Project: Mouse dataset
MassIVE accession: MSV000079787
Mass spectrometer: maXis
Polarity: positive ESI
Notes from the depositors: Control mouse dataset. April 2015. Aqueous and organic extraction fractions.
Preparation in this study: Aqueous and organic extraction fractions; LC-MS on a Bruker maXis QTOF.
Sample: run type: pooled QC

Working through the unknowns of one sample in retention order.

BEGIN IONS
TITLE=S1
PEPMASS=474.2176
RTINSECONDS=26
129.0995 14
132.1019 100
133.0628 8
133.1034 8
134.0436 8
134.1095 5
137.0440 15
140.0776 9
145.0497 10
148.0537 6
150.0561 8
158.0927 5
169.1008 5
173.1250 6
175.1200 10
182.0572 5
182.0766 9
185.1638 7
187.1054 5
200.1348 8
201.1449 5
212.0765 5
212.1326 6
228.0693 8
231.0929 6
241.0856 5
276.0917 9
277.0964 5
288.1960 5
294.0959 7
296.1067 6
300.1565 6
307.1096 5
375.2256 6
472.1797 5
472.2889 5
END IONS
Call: Fragments with one fitting formula: 169.1008 C13H13+, 132.1019 C6H14NO2+.

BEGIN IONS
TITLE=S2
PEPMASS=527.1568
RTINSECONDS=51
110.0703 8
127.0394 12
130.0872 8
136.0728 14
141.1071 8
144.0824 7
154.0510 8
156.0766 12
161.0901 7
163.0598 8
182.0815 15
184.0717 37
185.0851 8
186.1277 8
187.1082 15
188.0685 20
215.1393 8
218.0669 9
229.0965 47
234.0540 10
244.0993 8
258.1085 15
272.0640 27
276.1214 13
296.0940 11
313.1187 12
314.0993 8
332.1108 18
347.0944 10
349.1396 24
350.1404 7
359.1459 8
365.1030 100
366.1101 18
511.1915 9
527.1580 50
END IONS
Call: Losses from the precursor: C6H10O5 to 365.1030, C6H12O6 to 347.0944. Fragments with one fitting formula: 127.0394 C6H7O3+, 110.0703 C5H8N3+.

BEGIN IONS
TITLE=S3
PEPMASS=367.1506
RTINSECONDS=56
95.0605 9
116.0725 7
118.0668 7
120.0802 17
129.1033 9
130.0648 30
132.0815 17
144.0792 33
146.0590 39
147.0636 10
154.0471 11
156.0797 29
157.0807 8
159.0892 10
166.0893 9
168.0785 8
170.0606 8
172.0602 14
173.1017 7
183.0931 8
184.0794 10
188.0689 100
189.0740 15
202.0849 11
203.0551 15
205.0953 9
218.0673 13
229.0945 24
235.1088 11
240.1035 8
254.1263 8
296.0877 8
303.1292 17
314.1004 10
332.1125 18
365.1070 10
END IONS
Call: [M+H]+ of C17H22N2O7; best candidate, uncertain: 1-beta-D-Glucopyranosyl-L-tryptophan, NC(Cc1cn(C2OC(CO)C(O)C(O)C2O)c2ccccc12)C(=O)O. Likely class: Nucleoside and nucleotide analogues. Estimated probability 0.68.
Candidates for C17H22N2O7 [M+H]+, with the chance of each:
  1-beta-D-Glucopyranosyl-L-tryptophan, NC(Cc1cn(C2OC(CO)C(O)C(O)C2O)c2ccccc12)C(=O)O 0.68
  Tryptophan 2-C-mannoside, NC(Cc1c(C2OC(CO)C(O)C(O)C2O)[nH]c2ccccc12)C(=O)O 0.09
  none of these 0.23
Peak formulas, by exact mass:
  332.1125 C17H18NO6+
  314.1004 C17H16NO5+
  303.1292 C13H21NO7+•
  229.0945 C10H15NO5+•
  218.0673 C11H10N2O3+•
  205.0953 C11H13N2O2+
  203.0551 C8H11O6+
  202.0849 C12H12NO2+
  188.0689 C11H10NO2+
  172.0602 C7H10NO4+
  170.0606 C11H8NO+
  156.0797 C11H10N+
  146.0590 C9H8NO+
  144.0792 C10H10N+
  130.0648 C9H8N+
  120.0802 C8H10N+
  95.0605 C5H7N2+

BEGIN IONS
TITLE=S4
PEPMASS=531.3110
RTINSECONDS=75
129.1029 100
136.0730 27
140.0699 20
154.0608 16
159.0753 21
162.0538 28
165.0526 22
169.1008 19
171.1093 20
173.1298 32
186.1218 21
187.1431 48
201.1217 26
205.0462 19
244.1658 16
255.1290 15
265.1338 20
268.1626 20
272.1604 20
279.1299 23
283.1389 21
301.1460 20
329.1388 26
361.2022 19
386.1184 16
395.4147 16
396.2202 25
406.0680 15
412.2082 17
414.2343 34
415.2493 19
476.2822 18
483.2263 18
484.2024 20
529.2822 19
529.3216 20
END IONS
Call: Fragments with one fitting formula: 169.1008 C13H13+, 159.0753 C6H11N2O3+.

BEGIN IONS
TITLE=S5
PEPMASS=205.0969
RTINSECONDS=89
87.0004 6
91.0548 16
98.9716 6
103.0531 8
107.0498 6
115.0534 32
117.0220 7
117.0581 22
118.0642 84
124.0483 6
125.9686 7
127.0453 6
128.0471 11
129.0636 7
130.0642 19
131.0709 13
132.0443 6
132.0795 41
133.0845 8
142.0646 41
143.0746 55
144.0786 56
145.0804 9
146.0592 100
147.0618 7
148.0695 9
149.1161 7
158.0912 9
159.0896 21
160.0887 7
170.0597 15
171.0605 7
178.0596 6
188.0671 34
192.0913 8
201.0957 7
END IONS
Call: [M+H]+ of C11H12N2O2; best candidate, uncertain: Tryptophan, NC(Cc1c[nH]c2ccccc12)C(=O)O. Likely class: Indoles and derivatives. Estimated probability 0.69.
Candidates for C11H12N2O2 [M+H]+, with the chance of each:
  Tryptophan, NC(Cc1c[nH]c2ccccc12)C(=O)O 0.69
  none of these 0.31
Peak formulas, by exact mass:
  170.0597 C11H8NO+
  146.0592 C9H8NO+
  142.0646 C10H8N+
  132.0795 C9H10N+
  132.0443 C8H6NO+
  130.0642 C9H8N+
  118.0642 C8H8N+
  115.0534 C9H7+
  107.0498 C7H7O+
  103.0531 C8H7+
  91.0548 C7H7+

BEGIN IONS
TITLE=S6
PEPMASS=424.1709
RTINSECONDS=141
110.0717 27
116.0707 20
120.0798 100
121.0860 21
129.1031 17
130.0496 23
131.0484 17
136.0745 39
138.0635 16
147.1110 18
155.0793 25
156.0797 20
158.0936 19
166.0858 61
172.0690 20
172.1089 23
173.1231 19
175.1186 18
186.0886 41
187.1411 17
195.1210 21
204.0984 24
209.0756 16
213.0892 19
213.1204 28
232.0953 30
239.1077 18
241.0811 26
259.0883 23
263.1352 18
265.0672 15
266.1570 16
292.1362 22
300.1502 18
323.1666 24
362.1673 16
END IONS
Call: Fragments with one fitting formula: 156.0797 C11H10N+, 130.0496 C5H8NO3+, 120.0798 C8H10N+, 116.0707 C5H10NO2+. Possible markers: 120.0798 (phenylalanine immonium).

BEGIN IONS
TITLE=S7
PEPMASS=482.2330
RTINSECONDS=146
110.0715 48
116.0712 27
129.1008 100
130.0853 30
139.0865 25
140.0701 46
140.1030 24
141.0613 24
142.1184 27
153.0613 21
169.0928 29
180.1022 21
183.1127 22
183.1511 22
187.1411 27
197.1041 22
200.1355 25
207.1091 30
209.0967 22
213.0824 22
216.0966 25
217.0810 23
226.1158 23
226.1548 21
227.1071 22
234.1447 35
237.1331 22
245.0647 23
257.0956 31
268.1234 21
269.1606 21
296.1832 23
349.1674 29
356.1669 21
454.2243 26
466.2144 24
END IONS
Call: Fragments with one fitting formula: 139.0865 C7H11N2O+, 116.0712 C5H10NO2+.

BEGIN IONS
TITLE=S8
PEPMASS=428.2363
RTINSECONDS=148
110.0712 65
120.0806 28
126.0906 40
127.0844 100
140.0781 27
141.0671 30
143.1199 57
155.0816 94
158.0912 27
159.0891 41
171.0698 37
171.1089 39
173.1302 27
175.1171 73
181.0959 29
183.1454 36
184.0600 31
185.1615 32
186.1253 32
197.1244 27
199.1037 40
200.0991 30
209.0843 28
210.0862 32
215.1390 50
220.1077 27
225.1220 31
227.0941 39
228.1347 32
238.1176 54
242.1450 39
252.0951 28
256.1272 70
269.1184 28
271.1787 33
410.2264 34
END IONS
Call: Losses from the precursor: H2O to 410.2264. Fragments with one fitting formula: 158.0912 C6H12N3O2+, 120.0806 C8H10N+. Possible markers: 120.0806 (phenylalanine immonium).

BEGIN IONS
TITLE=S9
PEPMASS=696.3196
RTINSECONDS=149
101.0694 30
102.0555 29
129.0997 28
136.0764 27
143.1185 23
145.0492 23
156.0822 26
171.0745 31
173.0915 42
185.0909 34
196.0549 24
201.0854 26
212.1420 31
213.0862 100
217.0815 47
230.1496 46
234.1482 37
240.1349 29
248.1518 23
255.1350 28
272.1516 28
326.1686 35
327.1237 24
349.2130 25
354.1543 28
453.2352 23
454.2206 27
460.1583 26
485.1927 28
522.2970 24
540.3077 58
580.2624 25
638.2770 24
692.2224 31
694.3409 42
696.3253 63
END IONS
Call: Fragments with one fitting formula: 143.1185 C7H15N2O+, 102.0555 C4H8NO2+.

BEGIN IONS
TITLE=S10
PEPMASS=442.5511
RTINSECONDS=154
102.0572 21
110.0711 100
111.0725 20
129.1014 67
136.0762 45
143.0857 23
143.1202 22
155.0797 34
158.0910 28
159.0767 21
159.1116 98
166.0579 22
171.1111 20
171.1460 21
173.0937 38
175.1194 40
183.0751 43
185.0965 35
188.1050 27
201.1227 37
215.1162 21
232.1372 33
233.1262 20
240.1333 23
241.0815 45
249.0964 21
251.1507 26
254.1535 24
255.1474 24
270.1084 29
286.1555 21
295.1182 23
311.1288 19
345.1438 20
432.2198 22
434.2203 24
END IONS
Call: Fragments with one fitting formula: 143.0857 C11H11+, 136.0762 C8H10NO+. Possible markers: 136.0762 (tyrosine immonium).

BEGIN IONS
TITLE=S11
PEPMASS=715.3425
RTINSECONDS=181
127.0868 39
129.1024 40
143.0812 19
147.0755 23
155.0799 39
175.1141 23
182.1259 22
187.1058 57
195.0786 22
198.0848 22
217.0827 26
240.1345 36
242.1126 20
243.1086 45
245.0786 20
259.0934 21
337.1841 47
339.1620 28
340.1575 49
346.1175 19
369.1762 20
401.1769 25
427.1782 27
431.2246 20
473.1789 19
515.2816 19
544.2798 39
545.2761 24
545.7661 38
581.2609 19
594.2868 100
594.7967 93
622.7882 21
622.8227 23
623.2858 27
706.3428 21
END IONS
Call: Fragments with one fitting formula: 147.0755 C5H11N2O3+, 127.0868 C6H11N2O+.

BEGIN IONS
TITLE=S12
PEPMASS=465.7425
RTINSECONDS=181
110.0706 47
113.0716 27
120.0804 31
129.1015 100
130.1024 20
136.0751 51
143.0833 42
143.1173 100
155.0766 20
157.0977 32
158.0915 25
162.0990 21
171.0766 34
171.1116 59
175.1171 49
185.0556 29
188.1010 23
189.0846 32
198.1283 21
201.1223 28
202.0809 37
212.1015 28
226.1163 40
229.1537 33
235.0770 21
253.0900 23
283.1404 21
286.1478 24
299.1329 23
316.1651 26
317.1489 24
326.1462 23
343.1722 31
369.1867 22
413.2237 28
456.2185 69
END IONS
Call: Fragments with one fitting formula: 120.0804 C8H10N+, 113.0716 C5H9N2O+. Possible markers: 120.0804 (phenylalanine immonium).

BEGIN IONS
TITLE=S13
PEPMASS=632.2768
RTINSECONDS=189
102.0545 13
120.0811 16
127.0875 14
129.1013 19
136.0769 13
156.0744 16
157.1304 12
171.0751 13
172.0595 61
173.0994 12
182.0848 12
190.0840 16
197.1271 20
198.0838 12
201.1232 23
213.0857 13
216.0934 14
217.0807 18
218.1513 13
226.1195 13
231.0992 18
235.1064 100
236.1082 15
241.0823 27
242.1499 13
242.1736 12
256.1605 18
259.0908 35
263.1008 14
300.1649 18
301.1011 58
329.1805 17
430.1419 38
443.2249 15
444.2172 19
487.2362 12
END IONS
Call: Fragments with one fitting formula: 120.0811 C8H10N+, 102.0545 C4H8NO2+. Possible markers: 120.0811 (phenylalanine immonium).

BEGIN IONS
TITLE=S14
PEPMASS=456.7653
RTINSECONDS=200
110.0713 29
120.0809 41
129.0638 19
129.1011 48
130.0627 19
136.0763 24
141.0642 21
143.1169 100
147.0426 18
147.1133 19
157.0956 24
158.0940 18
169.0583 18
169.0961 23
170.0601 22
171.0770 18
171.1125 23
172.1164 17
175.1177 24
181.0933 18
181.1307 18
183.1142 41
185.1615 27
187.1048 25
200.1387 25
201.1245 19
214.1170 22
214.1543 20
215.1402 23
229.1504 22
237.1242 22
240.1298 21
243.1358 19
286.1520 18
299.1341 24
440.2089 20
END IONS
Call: Fragments with one fitting formula: 136.0763 C8H10NO+, 120.0809 C8H10N+. Possible markers: 136.0763 (tyrosine immonium), 120.0809 (phenylalanine immonium).

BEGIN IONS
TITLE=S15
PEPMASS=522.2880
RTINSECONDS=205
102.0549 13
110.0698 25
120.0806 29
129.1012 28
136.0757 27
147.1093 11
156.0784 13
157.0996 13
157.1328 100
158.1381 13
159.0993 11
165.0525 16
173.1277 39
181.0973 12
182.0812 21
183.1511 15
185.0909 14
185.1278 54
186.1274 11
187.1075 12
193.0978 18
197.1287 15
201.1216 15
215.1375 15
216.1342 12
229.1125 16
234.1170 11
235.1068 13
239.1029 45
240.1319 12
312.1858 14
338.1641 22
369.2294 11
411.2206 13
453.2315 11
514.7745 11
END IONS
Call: Fragments with one fitting formula: 136.0757 C8H10NO+, 120.0806 C8H10N+, 102.0549 C4H8NO2+. Possible markers: 136.0757 (tyrosine immonium), 120.0806 (phenylalanine immonium).

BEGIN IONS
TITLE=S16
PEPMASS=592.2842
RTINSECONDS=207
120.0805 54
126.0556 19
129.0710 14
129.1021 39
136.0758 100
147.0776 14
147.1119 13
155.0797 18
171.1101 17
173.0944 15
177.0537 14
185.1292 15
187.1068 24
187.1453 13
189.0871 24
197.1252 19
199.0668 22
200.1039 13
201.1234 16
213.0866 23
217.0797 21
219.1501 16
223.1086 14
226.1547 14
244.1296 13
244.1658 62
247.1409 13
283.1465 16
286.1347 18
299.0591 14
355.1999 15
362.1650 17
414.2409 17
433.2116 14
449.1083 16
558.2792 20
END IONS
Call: Fragments with one fitting formula: 147.1119 C6H15N2O2+, 136.0758 C8H10NO+, 120.0805 C8H10N+. Possible markers: 136.0758 (tyrosine immonium), 120.0805 (phenylalanine immonium).
